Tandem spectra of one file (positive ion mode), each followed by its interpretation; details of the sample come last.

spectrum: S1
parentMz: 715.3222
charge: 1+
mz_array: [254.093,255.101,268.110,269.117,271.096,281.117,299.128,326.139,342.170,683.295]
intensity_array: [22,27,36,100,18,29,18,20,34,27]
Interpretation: Neutral losses: CH4O to 683.295. Formula candidates: C34H51O16+ 0.08. tR 4.1 min.

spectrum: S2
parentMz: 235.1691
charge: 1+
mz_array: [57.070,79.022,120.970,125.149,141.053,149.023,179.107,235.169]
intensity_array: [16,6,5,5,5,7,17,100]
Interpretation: C15H23O2+; most likely C15H22O2 as [M+H]+. No structure assigned. Estimated probability 0.89. tR 4.4 min.
Structure candidates for C15H22O2 [M+H]+, most likely first: 3,5-Ditert-butyl-4-hydroxybenzaldehyde, CC(C)(C)c1cc(C=O)cc(C(C)(C)C)c1O 0.45; 3,5-Di-tert-butylsalicylaldehyde, CC(C)(C)c1cc(C=O)c(O)c(C(C)(C)C)c1 0.06; not listed 0.49
Fragment ions: 235.169 = precursor; 179.107 = C11H15O2+; 57.070 = C4H9+

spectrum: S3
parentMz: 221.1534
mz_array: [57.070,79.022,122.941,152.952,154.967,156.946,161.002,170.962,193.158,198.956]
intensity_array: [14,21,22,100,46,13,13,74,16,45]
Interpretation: Neutral losses: CO to 193.158. Small ions: 57.070 C4H9+. tR 5.0 min.

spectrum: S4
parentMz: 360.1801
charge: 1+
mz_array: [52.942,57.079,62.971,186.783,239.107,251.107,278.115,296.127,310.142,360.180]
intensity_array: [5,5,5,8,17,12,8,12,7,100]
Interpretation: C20H26NO5+; most likely C20H25NO5 as [M+H]+. No structure assigned. This scan alone may not settle the call. Estimated probability 0.87. tR 6.7 min.
Fragment ions: 360.180 = precursor; 310.142 = C19H20NO3+; 296.127 = C18H18NO3+; 251.107 = C17H15O2+; 239.107 = C16H15O2+

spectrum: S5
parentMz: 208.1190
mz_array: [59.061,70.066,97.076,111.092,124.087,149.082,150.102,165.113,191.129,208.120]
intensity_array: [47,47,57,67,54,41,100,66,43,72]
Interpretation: Tentative composition C9H14N5O+. Estimated probability 0.61. tR 6.8 min.
Fragment ions: 208.120 = precursor; 165.113 = C8H13N4+; 150.102 = C8H12N3+; 149.082 = C7H9N4+; 124.087 = C6H10N3+; 111.092 = C6H11N2+; 97.076 = C5H9N2+; 70.066 = C4H8N+; 59.061 = C2H7N2+

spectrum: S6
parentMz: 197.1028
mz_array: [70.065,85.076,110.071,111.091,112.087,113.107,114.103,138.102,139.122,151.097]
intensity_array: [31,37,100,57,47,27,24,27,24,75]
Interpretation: C8H13N4O2+; most likely C8H12N4O2 as [M+H]+. No structure assigned. Estimated probability 0.80. tR 6.8 min.
Structure candidates for C8H12N4O2 [M+H]+, most likely first: 2-acetamido-3-(1H-imidazol-5-yl)propanamide, CC(=O)NC(Cc1cnc[nH]1)C(N)=O 0.09; N-acetyl-2-amino-3-(1H-imidazol-5-yl)propanamide, CC(=O)NC(=O)C(N)Cc1cnc[nH]1 0.06; CC(=N)NC(Cc1cnc[nH]1)C(=O)O (in silico) 0.03; not listed 0.82
Fragment ions: 151.097 = C7H11N4+; 138.102 = C7H12N3+; 114.103 = C5H12N3+; 113.107 = C6H13N2+; 112.087 = C5H10N3+; 111.091 = C6H11N2+; 110.071 = C5H8N3+; 85.076 = C4H9N2+; 70.065 = C4H8N+

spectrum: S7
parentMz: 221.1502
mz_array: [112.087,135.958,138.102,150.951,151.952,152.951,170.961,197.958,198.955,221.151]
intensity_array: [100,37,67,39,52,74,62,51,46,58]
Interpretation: Tentative composition C10H17N6+. This scan alone may not settle the call. Much of the strong signal is not assigned to this ion. tR 6.8 min.

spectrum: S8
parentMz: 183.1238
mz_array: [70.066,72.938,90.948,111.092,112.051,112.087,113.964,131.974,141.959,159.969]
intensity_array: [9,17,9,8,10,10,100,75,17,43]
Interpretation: C8H15N4O+; most likely C8H14N4O as [M+H]+. No structure assigned. Much of the strong signal is not assigned to this ion. tR 6.9 min.

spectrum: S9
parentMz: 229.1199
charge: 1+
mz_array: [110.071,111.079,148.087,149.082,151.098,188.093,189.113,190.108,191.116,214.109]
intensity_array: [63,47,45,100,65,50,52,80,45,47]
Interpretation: Tentative composition C11H13N6+. This scan alone may not settle the call. Estimated probability 0.87. tR 7.1 min.
Fragment ions: 190.108 = C9H12N5+; 189.113 = C10H13N4+; 188.093 = C9H10N5+; 151.098 = C7H11N4+; 149.082 = C7H9N4+; 148.087 = C8H10N3+; 110.071 = C5H8N3+

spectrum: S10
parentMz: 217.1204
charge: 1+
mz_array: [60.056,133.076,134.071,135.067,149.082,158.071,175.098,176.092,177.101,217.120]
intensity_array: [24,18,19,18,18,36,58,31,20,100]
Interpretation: Tentative composition C10H13N6+. Estimated probability 0.81. tR 7.1 min.
Fragment ions: 217.120 = precursor; 176.092 = C8H10N5+; 175.098 = C9H11N4+; 158.071 = C9H8N3+; 149.082 = C7H9N4+; 135.067 = C6H7N4+; 134.071 = C7H8N3+; 133.076 = C8H9N2+

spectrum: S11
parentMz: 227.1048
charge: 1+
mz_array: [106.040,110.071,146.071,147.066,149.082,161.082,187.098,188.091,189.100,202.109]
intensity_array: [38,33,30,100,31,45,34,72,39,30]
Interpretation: Tentative composition C11H11N6+. This scan alone may not settle the call. Estimated probability 0.58. tR 7.8 min.
Fragment ions: 187.098 = C10H11N4+; 161.082 = C8H9N4+; 149.082 = C7H9N4+; 147.066 = C7H7N4+; 146.071 = C8H8N3+; 110.071 = C5H8N3+; 106.040 = C5H4N3+

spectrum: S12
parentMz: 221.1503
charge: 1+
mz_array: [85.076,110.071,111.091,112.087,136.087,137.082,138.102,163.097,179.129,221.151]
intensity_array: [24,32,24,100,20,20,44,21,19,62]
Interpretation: C10H17N6+; most likely C10H16N6 as [M+H]+. No structure assigned. Estimated probability 0.82. tR 7.8 min.
Fragment ions: 221.151 = precursor; 179.129 = C9H15N4+; 163.097 = C8H11N4+; 138.102 = C7H12N3+; 137.082 = C6H9N4+; 136.087 = C7H10N3+; 112.087 = C5H10N3+; 111.091 = C6H11N2+; 110.071 = C5H8N3+; 85.076 = C4H9N2+

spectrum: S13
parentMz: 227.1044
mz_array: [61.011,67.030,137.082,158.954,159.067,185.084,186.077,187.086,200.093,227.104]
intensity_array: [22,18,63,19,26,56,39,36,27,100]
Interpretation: Tentative composition C11H11N6+. Estimated probability 0.79. tR 8.3 min.
Fragment ions: 227.104 = precursor; 200.093 = C10H10N5+; 186.077 = C9H8N5+; 159.067 = C8H7N4+; 67.030 = C3H3N2+

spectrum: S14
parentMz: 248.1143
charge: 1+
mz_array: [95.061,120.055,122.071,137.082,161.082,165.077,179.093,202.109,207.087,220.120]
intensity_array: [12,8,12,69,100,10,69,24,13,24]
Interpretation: Tentative composition C11H14N5O2+. Estimated probability 0.61. tR 8.4 min.
Fragment ions: 220.120 = C10H14N5O+; 207.087 = C9H11N4O2+; 202.109 = C10H12N5+; 179.093 = C8H11N4O+; 165.077 = C7H9N4O+; 161.082 = C8H9N4+; 137.082 = C6H9N4+; 122.071 = C6H8N3+; 120.055 = C6H6N3+; 95.061 = C5H7N2+

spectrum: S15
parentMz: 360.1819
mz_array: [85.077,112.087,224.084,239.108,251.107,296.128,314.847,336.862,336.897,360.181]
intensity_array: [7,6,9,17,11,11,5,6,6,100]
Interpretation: Small ions: 85.077 C4H9N2+. tR 8.4 min.

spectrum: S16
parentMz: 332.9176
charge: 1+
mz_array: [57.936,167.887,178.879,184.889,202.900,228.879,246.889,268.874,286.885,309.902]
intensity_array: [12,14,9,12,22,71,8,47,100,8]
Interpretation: Reads as inorganic or metal-containing ion. Estimated probability 0.80. tR 8.5 min.

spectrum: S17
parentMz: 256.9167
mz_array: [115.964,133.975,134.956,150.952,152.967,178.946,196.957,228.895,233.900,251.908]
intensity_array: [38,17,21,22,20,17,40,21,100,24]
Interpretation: Reads as inorganic or metal-containing ion. Estimated probability 0.80. tR 8.5 min.

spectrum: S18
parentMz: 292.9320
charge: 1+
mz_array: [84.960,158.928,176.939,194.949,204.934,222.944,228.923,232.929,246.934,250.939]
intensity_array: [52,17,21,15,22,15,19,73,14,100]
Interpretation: Reads as inorganic or metal-containing ion. Estimated probability 0.80. tR 8.5 min.

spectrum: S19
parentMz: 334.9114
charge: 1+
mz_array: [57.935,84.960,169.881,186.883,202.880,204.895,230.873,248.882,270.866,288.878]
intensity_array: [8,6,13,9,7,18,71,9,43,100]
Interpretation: Reads as inorganic or metal-containing ion. Estimated probability 0.80. tR 8.5 min.

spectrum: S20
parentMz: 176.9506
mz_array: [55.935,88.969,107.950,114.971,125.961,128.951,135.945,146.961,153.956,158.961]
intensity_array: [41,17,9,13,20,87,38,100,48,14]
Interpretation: Reads as inorganic or metal-containing ion. Estimated probability 0.80. tR 9.0 min.

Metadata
Instrument: LTQ Orbitrap
Preparation in this study: Pure compounds analysed on an LTQ Orbitrap in positive ionisation mode.
Study design: A library of pure natural compounds isolated from plants by a company, run as standards for MS/MS spectral reference. No biological comparison is designed.
Sample metadata: run type: standard; method: LTQ Orbitrap, positive mode; material: pure plant-derived natural compound
Title: MSMS-Chooser-[PF021361-STds]
Tags: Natural Products, Plant isolated compounds, Pure compounds
